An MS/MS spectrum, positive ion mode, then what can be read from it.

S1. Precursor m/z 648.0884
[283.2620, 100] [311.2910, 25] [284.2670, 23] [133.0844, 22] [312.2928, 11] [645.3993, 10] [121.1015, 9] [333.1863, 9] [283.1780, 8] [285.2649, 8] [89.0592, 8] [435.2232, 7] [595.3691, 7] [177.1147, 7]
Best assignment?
Small ions: 121.1015 C9H13+, 89.0592 C4H9O2+. Formula: undetermined. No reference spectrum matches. It comes off at 422 s.

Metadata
Source: Homo sapiens
MS platform: maXis
Run details: treatment: immunosuppressant therapy after organ transplant; method: reverse phase C18, ESI positive, maXis Impact HD; extract: methanol 100%; clinical group: transplant recipients, chronic illness; material: face skin swab; time: lab visit; side: Right
Project: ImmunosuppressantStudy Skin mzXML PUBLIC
